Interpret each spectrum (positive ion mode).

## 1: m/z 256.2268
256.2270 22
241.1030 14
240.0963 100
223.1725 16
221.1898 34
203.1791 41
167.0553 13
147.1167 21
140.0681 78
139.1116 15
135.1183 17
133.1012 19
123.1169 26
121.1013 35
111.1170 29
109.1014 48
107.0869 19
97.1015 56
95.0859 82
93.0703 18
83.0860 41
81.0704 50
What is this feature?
C15H30NO2+; most likely C15H26O2 as [M+NH4]+. No structure assigned. Confidence 0.88. Retention time: 4.7 min.
Annotated peaks: 81.0704: C6H9+; 83.0860: C6H11+; 93.0703: C7H9+; 95.0859: C7H11+; 97.1015: C7H13+; 109.1014: C8H13+; 111.1170: C8H15+; 121.1013: C9H13+; 123.1169: C9H15+; 133.1012: C10H13+; 139.1116: C9H15O+; 203.1791: C15H23+; 221.1898: C15H25O+; 256.2270: C15H30NO2+ precursor

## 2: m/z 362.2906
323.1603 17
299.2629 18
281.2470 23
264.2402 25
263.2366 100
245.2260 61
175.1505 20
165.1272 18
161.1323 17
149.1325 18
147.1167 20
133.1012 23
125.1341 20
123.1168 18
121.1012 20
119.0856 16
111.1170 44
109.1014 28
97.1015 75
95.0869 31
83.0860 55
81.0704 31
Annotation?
Ion formula probably C19H40NO5+. Confidence 0.80. Retention time: 5.1 min.
Annotated peaks: 81.0704: C6H9+; 83.0860: C6H11+; 97.1015: C7H13+; 109.1014: C8H13+; 111.1170: C8H15+; 119.0856: C9H11+; 121.1012: C9H13+; 123.1168: C9H15+; 133.1012: C10H13+; 147.1167: C11H15+; 149.1325: C11H17+; 161.1323: C12H17+; 165.1272: C11H17O+; 245.2260: C18H29+; 263.2366: C18H31O+; 281.2470: C18H33O2+

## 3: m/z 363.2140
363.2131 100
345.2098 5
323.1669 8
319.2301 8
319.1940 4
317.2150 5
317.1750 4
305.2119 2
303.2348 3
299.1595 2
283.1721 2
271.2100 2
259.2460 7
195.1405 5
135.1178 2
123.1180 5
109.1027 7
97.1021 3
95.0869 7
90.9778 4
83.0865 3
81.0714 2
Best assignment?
Ion formula probably C19H32NaO5+. Another ion of the same compound would help confirm this. Retention time: 4.9 min.

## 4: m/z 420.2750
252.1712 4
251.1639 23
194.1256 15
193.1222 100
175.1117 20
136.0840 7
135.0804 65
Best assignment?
Likely CC(O)COc1ccc(C(C)(C)c2ccc(OCC(C)OCC(C)O)cc2)cc1 (C24H34O5, [M+NH4]+). Likely class: Benzene and substituted derivatives. Confidence 0.71. Retention time: 4.9 min.
Structure candidates for C24H34O5 [M+NH4]+, most likely first: 0.71 CC(O)COc1ccc(C(C)(C)c2ccc(OCC(C)OCC(C)O)cc2)cc1; 0.29 none of these
Annotated peaks: 135.0804: C9H11O+; 175.1117: C12H15O+; 193.1222: C12H17O2+ (*C(C)(C)c1ccc(OCC(C)O)cc1); 251.1639: C15H23O3+ (*C(C)(C)c1ccc(OCC(C)OCC(C)O)cc1)

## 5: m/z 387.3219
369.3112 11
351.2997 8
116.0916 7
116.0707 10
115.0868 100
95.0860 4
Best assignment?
Tentatively 3-hydroxyhexadecanoyl ornithine, CCCCCCCCCCCCCC(O)CC(=O)NC(CCCN)C(=O)O or a related isomer (C21H42N2O4, [M+H]+). Confidence 0.61. Retention time: 4.7 min.
Structure candidates for C21H42N2O4 [M+H]+, most likely first: 0.61 3-hydroxyhexadecanoyl ornithine, CCCCCCCCCCCCCC(O)CC(=O)NC(CCCN)C(=O)O; 0.39 none of these
Annotated peaks: 95.0860: C7H11+; 115.0868: C5H11N2O+; 116.0707: C5H10NO2+; 351.2997: C21H39N2O2+; 369.3112: C21H41N2O3+

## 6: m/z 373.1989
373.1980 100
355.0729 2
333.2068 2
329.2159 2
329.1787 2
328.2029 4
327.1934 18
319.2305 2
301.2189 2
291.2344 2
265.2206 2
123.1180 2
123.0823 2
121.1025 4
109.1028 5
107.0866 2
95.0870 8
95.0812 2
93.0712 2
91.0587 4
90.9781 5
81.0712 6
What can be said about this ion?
The ion is C20H30NaO5+. Retention time: 5.0 min.

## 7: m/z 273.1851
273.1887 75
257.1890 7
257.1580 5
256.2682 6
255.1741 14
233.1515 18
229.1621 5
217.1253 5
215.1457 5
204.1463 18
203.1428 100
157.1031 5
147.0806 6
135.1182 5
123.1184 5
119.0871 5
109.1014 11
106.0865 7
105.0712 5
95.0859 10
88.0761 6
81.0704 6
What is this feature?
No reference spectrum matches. Formula candidates: C18H25O2+ (41% of fragment height). Assuming C18H25O2+: assigned ions: 255.1741 C18H23O+, 203.1428 C14H19O+, 147.0806 C10H11O+, 109.1014 C8H13+, 95.0859 C7H11+, 81.0704 C6H9+. Losses from the precursor: H2O to 255.1741. Retention time: 5.0 min.

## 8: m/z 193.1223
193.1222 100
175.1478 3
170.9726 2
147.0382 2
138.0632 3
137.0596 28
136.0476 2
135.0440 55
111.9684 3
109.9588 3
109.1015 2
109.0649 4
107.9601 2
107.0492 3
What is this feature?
C12H17O2+; most likely C12H16O2 as [M+H]+. No structure assigned. Confidence 0.82. Retention time: 4.5 min.
Annotated peaks: 107.0492: C7H7O+; 109.0649: C7H9O+; 109.1015: C8H13+; 135.0440: C8H7O2+; 137.0596: C8H9O2+; 193.1222: C12H17O2+ precursor

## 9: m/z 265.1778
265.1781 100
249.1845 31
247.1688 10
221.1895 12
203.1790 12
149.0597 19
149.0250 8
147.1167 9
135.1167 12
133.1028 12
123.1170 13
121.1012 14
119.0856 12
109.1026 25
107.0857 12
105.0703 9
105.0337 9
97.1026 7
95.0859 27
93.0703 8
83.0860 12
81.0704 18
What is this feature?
The ion is C14H26NaO3+. Another ion of the same compound would help confirm this. Retention time: 4.9 min.

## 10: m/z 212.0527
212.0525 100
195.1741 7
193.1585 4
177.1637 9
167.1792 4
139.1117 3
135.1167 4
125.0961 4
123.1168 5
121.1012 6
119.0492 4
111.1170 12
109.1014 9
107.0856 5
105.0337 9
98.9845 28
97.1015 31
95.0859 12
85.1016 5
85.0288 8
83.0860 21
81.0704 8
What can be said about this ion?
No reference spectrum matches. No formula scored well. Low-mass fragments fit 85.0288 C4H5O2+. Retention time: 5.2 min.

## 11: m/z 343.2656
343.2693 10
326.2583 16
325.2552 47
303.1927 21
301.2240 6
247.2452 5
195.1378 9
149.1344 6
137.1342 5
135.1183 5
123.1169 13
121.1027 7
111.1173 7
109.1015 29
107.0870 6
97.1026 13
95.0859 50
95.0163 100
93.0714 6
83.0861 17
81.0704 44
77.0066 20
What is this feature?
C20H39O2S+; most likely C20H38O2S as [M+H]+. No structure assigned. Confidence 0.72. Retention time: 4.9 min.
Structure candidates for C20H38O2S [M+H]+, most likely first: 0.18 CCCCCC=CCC=CCCCCCCCCS(=O)CCO (in silico); 0.82 none of these
Annotated peaks: 77.0066: C2H5OS+; 81.0704: C6H9+; 83.0861: C6H11+; 95.0163: C2H7O2S+; 95.0859: C7H11+; 109.1015: C8H13+; 111.1173: C8H15+; 123.1169: C9H15+; 195.1378: C12H19O2+; 325.2552: C20H37OS+; 343.2693: C20H39O2S+ precursor

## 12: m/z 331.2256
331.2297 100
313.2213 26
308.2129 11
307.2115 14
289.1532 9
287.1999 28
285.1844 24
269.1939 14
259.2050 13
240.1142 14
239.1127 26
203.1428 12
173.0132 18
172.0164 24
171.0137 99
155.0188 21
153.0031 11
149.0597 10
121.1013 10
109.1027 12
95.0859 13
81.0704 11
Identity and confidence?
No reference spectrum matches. No formula scored well. Losses from the precursor: C2H6O to 285.1844. Low-mass fragments fit 121.1013 C9H13+, 95.0859 C7H11+, 81.0704 C6H9+. Retention time: 5.2 min.

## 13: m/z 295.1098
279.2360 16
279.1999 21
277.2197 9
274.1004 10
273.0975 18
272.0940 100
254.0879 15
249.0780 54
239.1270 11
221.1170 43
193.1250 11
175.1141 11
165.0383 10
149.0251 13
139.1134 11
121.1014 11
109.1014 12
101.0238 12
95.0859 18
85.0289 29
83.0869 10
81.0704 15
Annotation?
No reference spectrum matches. No formula scored well. Low-mass fragments fit 121.1014 C9H13+, 109.1014 C8H13+, 101.0238 C4H5O3+, 95.0859 C7H11+, 85.0289 C4H5O2+, 81.0704 C6H9+. Retention time: 4.7 min.

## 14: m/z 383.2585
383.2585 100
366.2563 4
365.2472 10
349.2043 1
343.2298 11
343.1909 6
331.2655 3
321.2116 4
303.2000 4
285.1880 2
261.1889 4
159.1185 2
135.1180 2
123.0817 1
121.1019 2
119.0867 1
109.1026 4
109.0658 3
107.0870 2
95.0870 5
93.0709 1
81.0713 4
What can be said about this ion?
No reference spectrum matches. No formula scored well. Low-mass fragments fit 121.1019 C9H13+, 109.0658 C7H9O+, 93.0709 C7H9+. Retention time: 5.0 min.

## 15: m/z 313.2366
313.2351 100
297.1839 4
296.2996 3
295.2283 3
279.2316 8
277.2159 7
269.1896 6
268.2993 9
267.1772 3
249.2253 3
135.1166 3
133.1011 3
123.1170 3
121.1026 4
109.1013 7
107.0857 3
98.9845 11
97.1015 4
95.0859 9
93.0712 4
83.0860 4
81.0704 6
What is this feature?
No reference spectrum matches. No formula scored well. Losses from the precursor: 2 H2O to 277.2159. Low-mass fragments fit 135.1166 C10H15+, 123.1170 C9H15+, 109.1013 C8H13+, 107.0857 C8H11+, 97.1015 C7H13+, 95.0859 C7H11+, 83.0860 C6H11+, 81.0704 C6H9+. Retention time: 5.2 min.

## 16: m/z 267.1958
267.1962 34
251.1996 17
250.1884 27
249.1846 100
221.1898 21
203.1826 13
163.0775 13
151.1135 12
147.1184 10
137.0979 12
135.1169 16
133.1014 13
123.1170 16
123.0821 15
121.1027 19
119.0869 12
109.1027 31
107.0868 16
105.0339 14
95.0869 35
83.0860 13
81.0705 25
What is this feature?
The ion is C16H27O3+. A better scan would help confirm this. Retention time: 4.5 min.

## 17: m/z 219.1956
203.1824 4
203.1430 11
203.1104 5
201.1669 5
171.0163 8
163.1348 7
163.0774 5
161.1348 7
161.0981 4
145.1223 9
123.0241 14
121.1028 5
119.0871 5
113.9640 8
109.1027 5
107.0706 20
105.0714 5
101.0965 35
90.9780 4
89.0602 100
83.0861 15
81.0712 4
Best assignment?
Ion formula probably C12H27O3+. The call may need more than this one scan. Confidence 0.67. Retention time: 5.0 min.
Annotated peaks: 83.0861: C6H11+; 101.0965: C6H13O+; 107.0706: C4H11O3+; 145.1223: C8H17O2+

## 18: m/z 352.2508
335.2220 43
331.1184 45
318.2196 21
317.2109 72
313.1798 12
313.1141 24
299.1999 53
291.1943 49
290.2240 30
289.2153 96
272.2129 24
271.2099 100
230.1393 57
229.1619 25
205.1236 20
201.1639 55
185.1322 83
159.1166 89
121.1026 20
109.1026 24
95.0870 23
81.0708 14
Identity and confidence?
The ion is C17H38NO4S+. A better scan would help confirm this. Retention time: 4.5 min.

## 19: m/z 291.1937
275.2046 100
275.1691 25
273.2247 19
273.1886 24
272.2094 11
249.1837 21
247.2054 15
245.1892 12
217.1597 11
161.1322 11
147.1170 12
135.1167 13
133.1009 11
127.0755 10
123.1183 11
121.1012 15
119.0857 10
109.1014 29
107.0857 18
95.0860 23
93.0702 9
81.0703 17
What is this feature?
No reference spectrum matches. No formula scored well. Losses from the precursor: C2H2O to 249.1837, CO2 to 247.2054, CH2O2 to 245.1892. Low-mass fragments fit 161.1322 C12H17+, 147.1170 C11H15+, 135.1167 C10H15+, 133.1009 C10H13+, 121.1012 C9H13+, 119.0857 C9H11+, 109.1014 C8H13+, 107.0857 C8H11+, 95.0860 C7H11+, 93.0702 C7H9+, 81.0703 C6H9+. Retention time: 5.0 min.

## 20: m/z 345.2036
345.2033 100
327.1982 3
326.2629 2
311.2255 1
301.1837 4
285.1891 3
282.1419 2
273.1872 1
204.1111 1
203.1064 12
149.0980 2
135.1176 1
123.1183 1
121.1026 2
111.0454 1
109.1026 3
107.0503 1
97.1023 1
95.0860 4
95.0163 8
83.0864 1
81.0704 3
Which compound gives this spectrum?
Ion formula probably C19H30NaO4+. Retention time: 4.7 min.

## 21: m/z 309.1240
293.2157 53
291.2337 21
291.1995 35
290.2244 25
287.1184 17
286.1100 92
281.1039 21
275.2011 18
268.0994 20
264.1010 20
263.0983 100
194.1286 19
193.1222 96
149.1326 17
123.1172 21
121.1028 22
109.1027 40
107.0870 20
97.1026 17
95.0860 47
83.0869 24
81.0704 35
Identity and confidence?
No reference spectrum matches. No formula scored well. Low-mass fragments fit 149.1326 C11H17+, 123.1172 C9H15+, 95.0860 C7H11+, 81.0704 C6H9+. Retention time: 5.1 min.

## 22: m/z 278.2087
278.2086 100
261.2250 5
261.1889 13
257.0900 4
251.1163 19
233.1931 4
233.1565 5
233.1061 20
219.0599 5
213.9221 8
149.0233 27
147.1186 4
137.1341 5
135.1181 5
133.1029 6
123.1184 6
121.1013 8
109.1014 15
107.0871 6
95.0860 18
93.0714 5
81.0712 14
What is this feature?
The ion is C15H29NNaO2+. Another ion of the same compound would help confirm this. Retention time: 4.8 min.

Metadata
Acquired on: Q Exactive
Run type: blank
Data set: MS Human Habitat Group 4
Keywords: Room, floor, furniture, environment
Repository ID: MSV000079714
